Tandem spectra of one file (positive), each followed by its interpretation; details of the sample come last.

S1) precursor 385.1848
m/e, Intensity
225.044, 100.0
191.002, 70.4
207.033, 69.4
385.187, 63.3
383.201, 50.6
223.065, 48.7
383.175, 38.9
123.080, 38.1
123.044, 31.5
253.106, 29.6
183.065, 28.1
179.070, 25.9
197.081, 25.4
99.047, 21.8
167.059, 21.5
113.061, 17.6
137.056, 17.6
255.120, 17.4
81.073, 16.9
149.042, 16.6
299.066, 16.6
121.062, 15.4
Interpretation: Ion formula probably C19H29O8+. A better scan would help confirm this. Much of the strong signal is not assigned to this ion. RT = 10.0 min

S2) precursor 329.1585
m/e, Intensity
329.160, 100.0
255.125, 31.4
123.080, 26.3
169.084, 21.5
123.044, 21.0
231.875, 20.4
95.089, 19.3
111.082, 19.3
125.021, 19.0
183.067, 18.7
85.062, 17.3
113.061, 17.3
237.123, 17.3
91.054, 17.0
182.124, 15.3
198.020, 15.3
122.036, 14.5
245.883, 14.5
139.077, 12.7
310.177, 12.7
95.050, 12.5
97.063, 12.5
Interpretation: Ion formula probably C14H26NaO7+. Another ion of the same compound would help confirm this. RT = 10.0 min

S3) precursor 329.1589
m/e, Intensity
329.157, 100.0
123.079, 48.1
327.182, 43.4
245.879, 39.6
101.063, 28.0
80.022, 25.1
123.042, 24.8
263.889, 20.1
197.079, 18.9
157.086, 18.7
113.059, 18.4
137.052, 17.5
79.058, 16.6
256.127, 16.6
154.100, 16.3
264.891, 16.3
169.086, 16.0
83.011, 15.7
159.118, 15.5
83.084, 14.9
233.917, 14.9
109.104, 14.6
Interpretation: Ion formula probably C14H26NaO7+. Another ion of the same compound would help confirm this. RT = 10.0 min

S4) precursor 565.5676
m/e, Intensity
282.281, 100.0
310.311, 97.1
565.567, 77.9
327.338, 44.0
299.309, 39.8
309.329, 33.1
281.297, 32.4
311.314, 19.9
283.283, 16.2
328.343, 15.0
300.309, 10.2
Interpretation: Likely N-[2-(hexadecanoylamino)ethyl]octadecanamide, CCCCCCCCCCCCCCCCCC(=O)NCCNC(=O)CCCCCCCCCCCCCCC or a close isomer (C36H72N2O2, [M+H]+). Likely class: Fatty Acyls. (p = 0.73). RT = 10.0 min.
Ranked candidates for C36H72N2O2 [M+H]+: N-[2-(hexadecanoylamino)ethyl]octadecanamide, CCCCCCCCCCCCCCCCCC(=O)NCCNC(=O)CCCCCCCCCCCCCCC 0.73; something else 0.27
Peak formulas, by exact mass: m/z 565.567 C36H73N2O2+ (precursor); m/z 327.338 C20H43N2O+; m/z 310.311 C20H40NO+; m/z 309.329 C20H41N2+; m/z 282.281 C18H36NO+; m/z 281.297 C18H37N2+

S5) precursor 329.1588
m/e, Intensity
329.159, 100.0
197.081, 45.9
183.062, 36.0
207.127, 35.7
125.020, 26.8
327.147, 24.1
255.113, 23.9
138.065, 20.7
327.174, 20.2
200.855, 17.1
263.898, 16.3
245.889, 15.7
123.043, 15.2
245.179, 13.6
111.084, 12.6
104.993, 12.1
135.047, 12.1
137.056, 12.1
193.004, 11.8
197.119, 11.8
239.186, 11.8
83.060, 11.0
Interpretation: Small ions: 83.060 C4H7N2+. RT = 10.0 min

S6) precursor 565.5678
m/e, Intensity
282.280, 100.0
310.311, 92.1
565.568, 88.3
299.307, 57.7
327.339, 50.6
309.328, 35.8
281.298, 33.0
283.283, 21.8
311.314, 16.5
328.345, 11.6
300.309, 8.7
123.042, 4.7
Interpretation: Likely N-[2-(hexadecanoylamino)ethyl]octadecanamide, CCCCCCCCCCCCCCCCCC(=O)NCCNC(=O)CCCCCCCCCCCCCCC or a close isomer (C36H72N2O2, [M+H]+). (p = 0.72). RT = 9.9 min.
Ranked candidates for C36H72N2O2 [M+H]+: N-[2-(hexadecanoylamino)ethyl]octadecanamide, CCCCCCCCCCCCCCCCCC(=O)NCCNC(=O)CCCCCCCCCCCCCCC 0.72; something else 0.28
Peak formulas, by exact mass: m/z 565.568 C36H73N2O2+ (precursor); m/z 327.339 C20H43N2O+; m/z 310.311 C20H40NO+; m/z 309.328 C20H41N2+; m/z 299.307 C18H39N2O+; m/z 282.280 C18H36NO+

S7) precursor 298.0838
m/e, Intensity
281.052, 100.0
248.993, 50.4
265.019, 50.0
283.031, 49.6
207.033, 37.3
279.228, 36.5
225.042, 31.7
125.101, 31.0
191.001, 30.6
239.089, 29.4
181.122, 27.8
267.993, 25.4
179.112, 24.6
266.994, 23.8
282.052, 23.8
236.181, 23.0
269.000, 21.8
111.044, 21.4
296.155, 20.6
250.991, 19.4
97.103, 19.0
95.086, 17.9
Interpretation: Small ions: 95.086 C7H11+. RT = 9.9 min

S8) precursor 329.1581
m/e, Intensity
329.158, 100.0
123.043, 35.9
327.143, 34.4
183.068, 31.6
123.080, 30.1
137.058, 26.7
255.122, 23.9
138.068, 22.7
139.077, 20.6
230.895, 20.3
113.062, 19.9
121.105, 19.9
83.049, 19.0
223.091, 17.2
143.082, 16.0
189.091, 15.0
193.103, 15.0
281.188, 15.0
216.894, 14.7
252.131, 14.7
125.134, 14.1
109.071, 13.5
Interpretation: Ion formula probably C14H26NaO7+. Another ion of the same compound would help confirm this. RT = 10.0 min

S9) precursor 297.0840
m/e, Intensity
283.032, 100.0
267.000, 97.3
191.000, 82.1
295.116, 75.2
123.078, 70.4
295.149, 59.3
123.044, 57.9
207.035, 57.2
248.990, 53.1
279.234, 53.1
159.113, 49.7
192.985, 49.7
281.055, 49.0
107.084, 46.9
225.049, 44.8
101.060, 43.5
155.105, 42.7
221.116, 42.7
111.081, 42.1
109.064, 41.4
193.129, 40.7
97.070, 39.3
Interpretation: Small ions: 101.060 C5H9O2+. RT = 9.9 min

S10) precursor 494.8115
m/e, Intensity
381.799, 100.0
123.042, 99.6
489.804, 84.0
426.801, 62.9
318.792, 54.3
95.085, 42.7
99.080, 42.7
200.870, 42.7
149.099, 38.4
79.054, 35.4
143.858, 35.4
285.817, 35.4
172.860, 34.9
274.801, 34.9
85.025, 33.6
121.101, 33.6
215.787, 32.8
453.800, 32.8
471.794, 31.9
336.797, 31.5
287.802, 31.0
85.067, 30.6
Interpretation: Reads as inorganic or metal-containing ion. (p = 0.65). RT = 9.9 min

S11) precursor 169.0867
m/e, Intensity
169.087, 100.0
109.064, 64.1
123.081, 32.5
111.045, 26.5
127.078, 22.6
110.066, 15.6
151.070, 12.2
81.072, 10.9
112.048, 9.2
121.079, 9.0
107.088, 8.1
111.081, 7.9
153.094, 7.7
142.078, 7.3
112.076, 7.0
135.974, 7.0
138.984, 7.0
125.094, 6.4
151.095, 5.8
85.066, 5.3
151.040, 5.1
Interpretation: The ion is C9H13O3+. A better scan would help confirm this. (p = 0.98). RT = 9.9 min.
Ranked candidates for C9H12O3 [M+H]+: 3-methyl-2-(3-oxobutyl)-2H-furan-5-one, CC(=O)CCC1OC(=O)C=C1C 0.17; Epoxyoxophorone, CC1(C)CC(=O)C2OC2(C)C1=O 0.04; 2-(3-oxobutyl)cyclopentane-1,3-dione, CC(=O)CCC1C(=O)CCC1=O 0.03; something else 0.76
Peak formulas, by exact mass: m/z 169.087 C9H13O3+ (precursor); m/z 123.081 C8H11O+ (loss of CH2O2); m/z 111.081 C7H11O+ (loss of C2H2O2); m/z 111.045 C6H7O2+ (loss of C3H6O); m/z 109.064 C7H9O+ (loss of C2H4O2); m/z 85.066 C5H9O+ (loss of C4H4O2)

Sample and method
Organism: Eggerthella lenta
MS platform: maXis
Study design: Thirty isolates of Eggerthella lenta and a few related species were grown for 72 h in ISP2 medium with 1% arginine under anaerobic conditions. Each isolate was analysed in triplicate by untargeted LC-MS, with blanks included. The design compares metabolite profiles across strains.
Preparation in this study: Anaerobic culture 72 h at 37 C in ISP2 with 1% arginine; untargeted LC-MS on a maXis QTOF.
This injection: time: 72 h; setting: anaerobic, 37 C; method: maXis; medium: ISP2 with 1% arginine; strain: A2
Title: UCSF E lenta cultures of 30 isolates
Accession: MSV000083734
